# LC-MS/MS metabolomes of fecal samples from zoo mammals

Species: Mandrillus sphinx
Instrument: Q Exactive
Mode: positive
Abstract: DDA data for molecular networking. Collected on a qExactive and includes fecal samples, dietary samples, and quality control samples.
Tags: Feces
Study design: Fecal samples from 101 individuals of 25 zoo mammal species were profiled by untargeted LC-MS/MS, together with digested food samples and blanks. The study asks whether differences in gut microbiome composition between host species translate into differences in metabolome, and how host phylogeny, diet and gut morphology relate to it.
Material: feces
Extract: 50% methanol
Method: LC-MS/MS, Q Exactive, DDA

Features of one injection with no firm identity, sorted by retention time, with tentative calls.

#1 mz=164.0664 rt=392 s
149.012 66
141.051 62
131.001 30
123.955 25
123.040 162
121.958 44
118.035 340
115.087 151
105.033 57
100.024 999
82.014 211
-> Reads as magnesium adduct ion (MgC6H10N3O+). Estimated probability 0.56.

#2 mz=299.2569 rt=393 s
299.256 885 precursor
263.238 101 C18H31O+
258.278 999
253.195 489
252.050 137
245.227 97 C18H29+
235.043 122
234.982 300
234.040 594
217.050 105
216.972 382
211.148 156
203.070 933
202.073 376
201.072 115
189.017 584
155.143 111 C10H19O+
147.117 95 C11H15+
145.101 148 C11H13+
137.132 145 C10H17+
137.069 337
123.117 156 C9H15+
121.102 120 C9H13+
113.071 280
111.117 119 C8H15+
109.101 584 C8H13+
107.085 160 C8H11+
97.101 581 C7H13+
95.086 550 C7H11+
85.101 349 C6H13+
83.085 411 C6H11+
81.070 589 C6H9+
71.086 693 C5H11+
69.070 363 C5H9+
67.054 113 C5H7+
57.070 648 C4H9+
-> Tentative composition C18H35O3+. Estimated probability 0.89.

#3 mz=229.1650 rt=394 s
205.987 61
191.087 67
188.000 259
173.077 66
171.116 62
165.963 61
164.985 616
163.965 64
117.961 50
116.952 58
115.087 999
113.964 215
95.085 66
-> Composition C10H21N4O2+; not identified further.

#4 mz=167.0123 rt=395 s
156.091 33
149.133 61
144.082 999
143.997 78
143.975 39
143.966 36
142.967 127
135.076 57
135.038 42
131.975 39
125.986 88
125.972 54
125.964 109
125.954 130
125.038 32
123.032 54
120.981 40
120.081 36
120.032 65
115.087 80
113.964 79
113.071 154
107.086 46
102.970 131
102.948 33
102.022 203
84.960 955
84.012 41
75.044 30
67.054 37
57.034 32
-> Reads as calcium adduct ion (CaC5H7N2O2+). Estimated probability 0.60.

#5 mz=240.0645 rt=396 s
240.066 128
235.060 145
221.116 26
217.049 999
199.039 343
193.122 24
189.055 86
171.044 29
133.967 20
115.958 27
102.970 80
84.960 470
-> Reads as calcium adduct ion (CaC8H14N3O3+). Estimated probability 0.84.

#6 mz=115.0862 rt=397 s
115.086 999 precursor
87.092 135 C4H11N2+
58.065 233 C3H8N+
56.050 30 C3H6N+
-> Ion C5H11N2O+, likely [M+H]+ of C5H10N2O; structure open. Estimated probability 0.90.
Structure candidates for C5H10N2O [M+H]+, most likely first: 1,3-Dimethyl-2-imidazolidinone, CN1CCN(C)C1=O (0.34) | 1-methylpiperazin-2-one, CN1CCNCC1=O (0.07) | other (0.59)

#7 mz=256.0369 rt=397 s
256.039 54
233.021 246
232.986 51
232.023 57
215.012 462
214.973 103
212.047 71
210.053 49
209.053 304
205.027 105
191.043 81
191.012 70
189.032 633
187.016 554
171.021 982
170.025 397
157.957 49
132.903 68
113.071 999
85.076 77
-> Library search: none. No formula scored well. By mass alone: 113.071 C5H9N2O+.

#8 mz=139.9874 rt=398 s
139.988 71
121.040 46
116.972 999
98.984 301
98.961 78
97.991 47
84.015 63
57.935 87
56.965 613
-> Reads as inorganic or metal-containing ion. Estimated probability 0.80.
